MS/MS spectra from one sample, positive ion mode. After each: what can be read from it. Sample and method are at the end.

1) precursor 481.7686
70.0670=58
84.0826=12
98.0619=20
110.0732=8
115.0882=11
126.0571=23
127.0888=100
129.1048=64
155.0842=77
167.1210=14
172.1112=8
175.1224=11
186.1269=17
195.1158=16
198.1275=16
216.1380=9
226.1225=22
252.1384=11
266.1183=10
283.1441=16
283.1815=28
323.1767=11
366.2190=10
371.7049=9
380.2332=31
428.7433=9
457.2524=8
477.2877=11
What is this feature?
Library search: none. Formula: undetermined. By mass alone: 126.0571 C6H8NO2+, 115.0882 C5H11N2O+, 98.0619 C5H8NO+, 84.0826 C5H10N+, 70.0670 C4H8N+. Retention 151 s.

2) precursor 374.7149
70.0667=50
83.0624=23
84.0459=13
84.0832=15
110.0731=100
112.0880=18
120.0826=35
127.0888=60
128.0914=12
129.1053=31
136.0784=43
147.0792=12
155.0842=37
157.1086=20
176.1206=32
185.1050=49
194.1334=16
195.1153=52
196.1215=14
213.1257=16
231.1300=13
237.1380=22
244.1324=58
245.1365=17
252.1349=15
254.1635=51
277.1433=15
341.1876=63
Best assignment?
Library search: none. Formula: undetermined. By mass alone: 127.0888 C6H11N2O+, 84.0459 C4H6NO+, 83.0624 C4H7N2+, 70.0667 C4H8N+. Retention 154 s.

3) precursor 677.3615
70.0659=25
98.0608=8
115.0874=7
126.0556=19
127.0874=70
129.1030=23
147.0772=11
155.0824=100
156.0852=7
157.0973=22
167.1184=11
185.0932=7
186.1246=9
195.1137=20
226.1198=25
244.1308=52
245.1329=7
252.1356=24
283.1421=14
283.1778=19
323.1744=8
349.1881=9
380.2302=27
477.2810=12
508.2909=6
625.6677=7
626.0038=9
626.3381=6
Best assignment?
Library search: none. Formula: undetermined. By mass alone: 115.0874 C5H11N2O+, 70.0659 C4H8N+. Retention 162 s.

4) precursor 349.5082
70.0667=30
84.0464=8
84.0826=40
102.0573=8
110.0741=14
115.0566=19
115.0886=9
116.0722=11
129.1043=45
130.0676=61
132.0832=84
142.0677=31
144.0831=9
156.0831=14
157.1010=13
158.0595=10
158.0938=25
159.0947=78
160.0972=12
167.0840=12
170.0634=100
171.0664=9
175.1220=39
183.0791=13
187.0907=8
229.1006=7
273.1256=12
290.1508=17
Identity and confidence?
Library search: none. Formula: undetermined. By mass alone: 129.1043 C6H13N2O+, 116.0722 C5H10NO2+, 115.0886 C5H11N2O+, 84.0826 C5H10N+, 84.0464 C4H6NO+, 70.0667 C4H8N+. Retention 156 s.

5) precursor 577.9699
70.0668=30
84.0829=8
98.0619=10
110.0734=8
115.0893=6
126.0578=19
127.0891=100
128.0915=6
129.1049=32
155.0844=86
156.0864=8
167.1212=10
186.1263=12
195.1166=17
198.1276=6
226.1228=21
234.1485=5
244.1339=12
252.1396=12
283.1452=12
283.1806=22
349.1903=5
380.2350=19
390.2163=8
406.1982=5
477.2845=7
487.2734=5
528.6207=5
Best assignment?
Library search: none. Formula: undetermined. By mass alone: 98.0619 C5H8NO+, 84.0829 C5H10N+, 70.0668 C4H8N+. Retention 155 s.

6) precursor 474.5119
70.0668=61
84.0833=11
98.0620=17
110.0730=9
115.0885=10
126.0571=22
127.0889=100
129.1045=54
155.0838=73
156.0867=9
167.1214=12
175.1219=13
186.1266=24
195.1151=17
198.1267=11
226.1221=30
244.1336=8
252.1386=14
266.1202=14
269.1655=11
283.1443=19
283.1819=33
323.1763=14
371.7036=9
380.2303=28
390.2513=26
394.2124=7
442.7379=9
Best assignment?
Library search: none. Formula: undetermined. By mass alone: 126.0571 C6H8NO2+, 115.0885 C5H11N2O+, 98.0620 C5H8NO+, 70.0668 C4H8N+. Retention 152 s.

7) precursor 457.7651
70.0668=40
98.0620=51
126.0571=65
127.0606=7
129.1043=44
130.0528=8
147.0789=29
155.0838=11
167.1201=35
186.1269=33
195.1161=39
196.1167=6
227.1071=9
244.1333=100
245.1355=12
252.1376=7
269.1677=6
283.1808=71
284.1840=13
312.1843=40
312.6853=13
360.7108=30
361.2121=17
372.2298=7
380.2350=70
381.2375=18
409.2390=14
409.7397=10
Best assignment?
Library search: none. Formula: undetermined. By mass alone: 167.1201 C9H15N2O+, 129.1043 C6H13N2O+, 126.0571 C6H8NO2+, 98.0620 C5H8NO+, 70.0668 C4H8N+. Retention 150 s.

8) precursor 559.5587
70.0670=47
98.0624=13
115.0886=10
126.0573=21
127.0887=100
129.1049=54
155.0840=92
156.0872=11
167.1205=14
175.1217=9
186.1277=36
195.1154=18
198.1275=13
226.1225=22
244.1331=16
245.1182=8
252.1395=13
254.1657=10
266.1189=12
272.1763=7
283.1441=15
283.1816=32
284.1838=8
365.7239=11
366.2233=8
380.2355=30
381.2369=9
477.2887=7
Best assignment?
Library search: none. Formula: undetermined. By mass alone: 127.0887 C6H11N2O+, 115.0886 C5H11N2O+, 70.0670 C4H8N+. Retention 152 s.

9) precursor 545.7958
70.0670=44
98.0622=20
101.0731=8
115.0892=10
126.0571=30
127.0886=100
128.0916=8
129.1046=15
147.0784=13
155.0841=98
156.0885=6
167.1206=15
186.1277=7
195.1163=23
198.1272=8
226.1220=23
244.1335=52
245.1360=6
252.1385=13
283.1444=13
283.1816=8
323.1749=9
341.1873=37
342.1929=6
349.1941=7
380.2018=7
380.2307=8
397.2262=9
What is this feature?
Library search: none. Formula: undetermined. By mass alone: 127.0886 C6H11N2O+, 126.0571 C6H8NO2+, 70.0670 C4H8N+. Retention 159 s.

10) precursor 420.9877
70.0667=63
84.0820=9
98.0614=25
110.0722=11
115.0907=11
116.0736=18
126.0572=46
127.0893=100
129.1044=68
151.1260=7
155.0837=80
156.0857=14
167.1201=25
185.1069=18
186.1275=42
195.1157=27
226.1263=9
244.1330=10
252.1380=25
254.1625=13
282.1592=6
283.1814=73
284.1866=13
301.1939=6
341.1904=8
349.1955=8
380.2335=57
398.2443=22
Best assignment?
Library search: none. Formula: undetermined. By mass alone: 167.1201 C9H15N2O+, 129.1044 C6H13N2O+, 126.0572 C6H8NO2+, 84.0820 C5H10N+, 70.0667 C4H8N+. Retention 160 s.

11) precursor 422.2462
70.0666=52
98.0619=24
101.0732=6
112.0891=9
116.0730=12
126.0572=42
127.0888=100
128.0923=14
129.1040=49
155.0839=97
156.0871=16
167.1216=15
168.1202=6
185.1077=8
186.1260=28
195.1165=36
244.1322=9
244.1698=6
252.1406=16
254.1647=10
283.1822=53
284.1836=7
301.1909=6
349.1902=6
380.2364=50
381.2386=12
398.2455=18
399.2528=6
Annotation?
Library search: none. Formula: undetermined. Losses from the precursor: C2H2O to 380.2364. By mass alone: 127.0888 C6H11N2O+, 98.0619 C5H8NO+, 70.0666 C4H8N+. Retention 160 s.

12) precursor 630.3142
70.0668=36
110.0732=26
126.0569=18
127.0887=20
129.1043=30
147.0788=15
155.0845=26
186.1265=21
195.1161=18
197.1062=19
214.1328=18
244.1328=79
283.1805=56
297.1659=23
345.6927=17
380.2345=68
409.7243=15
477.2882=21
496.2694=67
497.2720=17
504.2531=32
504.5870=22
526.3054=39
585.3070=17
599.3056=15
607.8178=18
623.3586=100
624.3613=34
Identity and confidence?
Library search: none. Formula: undetermined. By mass alone: 129.1043 C6H13N2O+, 127.0887 C6H11N2O+, 126.0569 C6H8NO2+, 70.0668 C4H8N+. Retention 161 s.

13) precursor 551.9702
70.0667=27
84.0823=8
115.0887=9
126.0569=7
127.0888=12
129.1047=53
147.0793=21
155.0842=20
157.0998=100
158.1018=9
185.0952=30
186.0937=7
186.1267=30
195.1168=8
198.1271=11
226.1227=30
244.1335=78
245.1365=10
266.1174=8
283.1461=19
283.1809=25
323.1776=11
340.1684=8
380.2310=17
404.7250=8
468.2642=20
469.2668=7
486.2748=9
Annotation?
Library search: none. Formula: undetermined. By mass alone: 127.0888 C6H11N2O+, 126.0569 C6H8NO2+, 115.0887 C5H11N2O+, 84.0823 C5H10N+, 70.0667 C4H8N+. Retention 153 s.

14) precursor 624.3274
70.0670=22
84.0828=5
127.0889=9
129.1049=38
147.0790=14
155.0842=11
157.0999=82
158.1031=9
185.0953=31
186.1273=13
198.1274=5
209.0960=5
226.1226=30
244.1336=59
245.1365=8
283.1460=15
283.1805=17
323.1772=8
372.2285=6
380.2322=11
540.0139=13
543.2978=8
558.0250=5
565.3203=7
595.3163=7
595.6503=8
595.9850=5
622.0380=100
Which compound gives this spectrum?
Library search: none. Formula: undetermined. By mass alone: 84.0828 C5H10N+, 70.0670 C4H8N+. Retention 153 s.

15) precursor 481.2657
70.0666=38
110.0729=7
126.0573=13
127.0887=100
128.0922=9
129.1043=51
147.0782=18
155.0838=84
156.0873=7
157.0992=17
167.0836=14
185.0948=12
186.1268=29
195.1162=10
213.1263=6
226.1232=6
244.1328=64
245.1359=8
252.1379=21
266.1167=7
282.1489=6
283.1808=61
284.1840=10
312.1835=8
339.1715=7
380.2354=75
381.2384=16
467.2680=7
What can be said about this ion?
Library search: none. Formula: undetermined. By mass alone: 129.1043 C6H13N2O+, 127.0887 C6H11N2O+, 70.0666 C4H8N+. Retention 159 s.

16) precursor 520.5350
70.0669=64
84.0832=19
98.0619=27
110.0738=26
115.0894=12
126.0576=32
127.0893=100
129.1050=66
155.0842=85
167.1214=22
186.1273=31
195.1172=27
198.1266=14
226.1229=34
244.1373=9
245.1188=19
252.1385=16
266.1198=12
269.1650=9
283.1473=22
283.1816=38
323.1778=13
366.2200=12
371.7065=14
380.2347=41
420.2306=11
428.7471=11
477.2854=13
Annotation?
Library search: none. Formula: undetermined. By mass alone: 98.0619 C5H8NO+, 70.0669 C4H8N+. Retention 157 s.

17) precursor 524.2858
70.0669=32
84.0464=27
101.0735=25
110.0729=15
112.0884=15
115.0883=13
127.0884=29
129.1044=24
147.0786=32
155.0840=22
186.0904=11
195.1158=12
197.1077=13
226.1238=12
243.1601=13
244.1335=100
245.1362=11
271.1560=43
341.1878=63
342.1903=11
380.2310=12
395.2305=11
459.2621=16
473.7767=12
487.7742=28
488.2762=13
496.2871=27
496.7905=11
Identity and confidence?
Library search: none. Formula: undetermined. By mass alone: 129.1044 C6H13N2O+, 115.0883 C5H11N2O+, 84.0464 C4H6NO+, 70.0669 C4H8N+. Retention 151 s.

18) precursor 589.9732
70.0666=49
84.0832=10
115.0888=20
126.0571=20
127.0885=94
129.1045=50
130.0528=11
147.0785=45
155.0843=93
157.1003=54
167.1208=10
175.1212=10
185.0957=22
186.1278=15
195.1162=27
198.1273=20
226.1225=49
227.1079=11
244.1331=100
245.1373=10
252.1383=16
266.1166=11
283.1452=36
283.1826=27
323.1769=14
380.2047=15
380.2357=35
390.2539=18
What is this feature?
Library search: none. Formula: undetermined. By mass alone: 127.0885 C6H11N2O+, 126.0571 C6H8NO2+, 70.0666 C4H8N+. Retention 159 s.

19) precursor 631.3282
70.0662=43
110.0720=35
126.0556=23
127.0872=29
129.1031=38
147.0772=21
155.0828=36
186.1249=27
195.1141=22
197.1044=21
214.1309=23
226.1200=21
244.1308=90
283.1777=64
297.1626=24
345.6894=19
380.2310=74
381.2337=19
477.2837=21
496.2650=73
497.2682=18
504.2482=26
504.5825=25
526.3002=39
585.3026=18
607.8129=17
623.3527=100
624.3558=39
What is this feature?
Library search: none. Formula: undetermined. By mass alone: 70.0662 C4H8N+. Retention 162 s.

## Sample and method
Organism: Homo sapiens
MS platform: maXis
Preparation in this study: Saliva extracted with standard methanol extraction; C18 reversed-phase UHPLC, Bruker maXis Impact, positive mode LC-MS/MS, 12 min gradient.
Material: saliva
Extract: methanol
Time: time point 6
Project: SEED - Saliva Metabolomics
Tags: SEED, Saliva
